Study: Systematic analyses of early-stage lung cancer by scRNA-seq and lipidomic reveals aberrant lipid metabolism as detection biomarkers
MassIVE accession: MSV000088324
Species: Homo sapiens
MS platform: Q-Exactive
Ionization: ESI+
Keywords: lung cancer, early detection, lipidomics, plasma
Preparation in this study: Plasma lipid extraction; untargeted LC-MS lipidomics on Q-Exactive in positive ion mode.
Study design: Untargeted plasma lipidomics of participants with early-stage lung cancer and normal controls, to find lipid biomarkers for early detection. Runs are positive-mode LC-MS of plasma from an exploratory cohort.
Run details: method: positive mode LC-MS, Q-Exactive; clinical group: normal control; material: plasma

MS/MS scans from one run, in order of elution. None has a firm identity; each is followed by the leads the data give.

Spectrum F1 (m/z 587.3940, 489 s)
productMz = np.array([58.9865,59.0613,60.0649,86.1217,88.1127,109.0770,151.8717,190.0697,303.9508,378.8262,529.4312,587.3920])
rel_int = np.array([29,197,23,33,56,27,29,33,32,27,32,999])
Ion formula probably C33H56NaO7+. This ion alone may not settle the call.

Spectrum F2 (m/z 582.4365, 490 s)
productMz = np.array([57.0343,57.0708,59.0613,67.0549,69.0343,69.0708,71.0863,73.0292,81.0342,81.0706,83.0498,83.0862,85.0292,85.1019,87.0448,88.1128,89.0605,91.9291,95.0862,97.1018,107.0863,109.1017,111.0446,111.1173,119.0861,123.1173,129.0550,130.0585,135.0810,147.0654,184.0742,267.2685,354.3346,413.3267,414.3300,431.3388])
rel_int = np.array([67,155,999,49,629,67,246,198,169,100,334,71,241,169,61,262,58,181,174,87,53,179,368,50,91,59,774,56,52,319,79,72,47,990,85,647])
ion = ["C3H5O+","C4H9+","","C5H7+","C4H5O+","C5H9+","C5H11+","C3H5O2+","C5H5O+","C6H9+","C5H7O+","C6H11+","C4H5O2+","C6H13+","C4H7O2+","","","","C7H11+","C7H13+","C8H11+","C8H13+","C6H7O2+","C8H15+","C9H11+","C9H15+","C6H9O3+","","C9H11O+","C6H11O4+","","C18H35O+","","C24H45O5+","","C24H47O6+"]
Ion formula probably C33H60NO7+.

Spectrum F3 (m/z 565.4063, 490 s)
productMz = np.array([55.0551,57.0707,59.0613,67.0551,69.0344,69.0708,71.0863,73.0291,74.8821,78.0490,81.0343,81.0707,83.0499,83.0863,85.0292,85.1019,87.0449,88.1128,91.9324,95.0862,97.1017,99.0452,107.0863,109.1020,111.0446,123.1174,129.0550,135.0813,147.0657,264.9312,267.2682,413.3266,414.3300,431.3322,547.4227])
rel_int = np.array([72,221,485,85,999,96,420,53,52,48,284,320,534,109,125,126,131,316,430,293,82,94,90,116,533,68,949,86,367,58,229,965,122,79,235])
ion = ["C4H7+","C4H9+","","C5H7+","C4H5O+","C5H9+","C5H11+","C3H5O2+","","","C5H5O+","C6H9+","C5H7O+","C6H11+","C4H5O2+","C6H13+","C4H7O2+","","","C7H11+","C7H13+","C5H7O2+","C8H11+","C8H13+","C6H7O2+","C9H15+","C6H9O3+","C9H11O+","C6H11O4+","","C18H35O+","C24H45O5+","","C31H43O+",""]
Likely formula C33H56O7 ([M+H]+, ion C33H57O7+).

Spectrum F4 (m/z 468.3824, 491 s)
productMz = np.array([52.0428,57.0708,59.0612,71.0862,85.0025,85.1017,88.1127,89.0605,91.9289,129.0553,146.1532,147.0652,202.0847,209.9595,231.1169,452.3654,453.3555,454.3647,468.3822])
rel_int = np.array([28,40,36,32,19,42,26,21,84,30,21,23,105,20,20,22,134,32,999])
By mass alone: 89.0605 C4H9O2+, 88.1127 C5H14N+, 85.1017 C6H13+, 71.0862 C5H11+, 59.0612 C2H7N2+, 57.0708 C4H9+.

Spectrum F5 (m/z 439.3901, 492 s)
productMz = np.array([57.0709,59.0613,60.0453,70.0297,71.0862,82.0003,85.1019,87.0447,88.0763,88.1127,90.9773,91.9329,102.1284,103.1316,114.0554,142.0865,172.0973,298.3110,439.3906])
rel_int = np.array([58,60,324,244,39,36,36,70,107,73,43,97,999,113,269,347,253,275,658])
Ranked ion formulas (unconfirmed): C26H51N2O3+ (83% of fragment height). Top candidate: [M+H]+ of C26H50N2O3. Under C26H51N2O3+: main product ions: 298.3110 C19H40NO+, 172.0973 C8H14NO3+, 142.0865 C7H12NO2+, 114.0554 C5H8NO2+, 102.1284 C6H16N+, 88.1127 C5H14N+, 88.0763 C4H10NO+, 87.0447 C4H7O2+, 70.0297 C3H4NO+, 60.0453 C2H6NO+, 59.0613 C2H7N2+, 57.0709 C4H9+.

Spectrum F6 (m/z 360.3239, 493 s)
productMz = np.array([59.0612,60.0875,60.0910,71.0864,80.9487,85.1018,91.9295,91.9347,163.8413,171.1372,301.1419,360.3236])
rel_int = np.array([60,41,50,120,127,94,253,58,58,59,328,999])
The ion is C22H43NNaO+. This ion alone may not settle the call.

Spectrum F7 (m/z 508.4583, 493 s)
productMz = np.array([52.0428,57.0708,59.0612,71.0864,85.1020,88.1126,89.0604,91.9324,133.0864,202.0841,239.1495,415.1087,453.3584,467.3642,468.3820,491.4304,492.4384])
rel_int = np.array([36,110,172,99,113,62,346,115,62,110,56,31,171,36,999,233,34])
Likely formula C28H58O6 ([M+NH4]+, ion C28H62NO6+). Much of the strong signal is not assigned to this ion.

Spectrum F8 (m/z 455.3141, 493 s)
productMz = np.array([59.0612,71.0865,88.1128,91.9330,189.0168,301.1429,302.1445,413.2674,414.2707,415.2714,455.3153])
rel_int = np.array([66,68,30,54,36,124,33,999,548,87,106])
ion = ["","C5H11+","","","","C16H22NaO4+","","C24H38NaO4+","","","C27H44NaO4+ (precursor)"]
Ion formula probably C27H44NaO4+.
Structure candidates for C27H44O4 [M+Na]+, most likely first: 1-O-hexadecyl 2-O-propan-2-yl benzene-1,2-dicarboxylate, CCCCCCCCCCCCCCCCOC(=O)c1ccccc1C(=O)OC(C)C, p=29%; none of these, p=71%
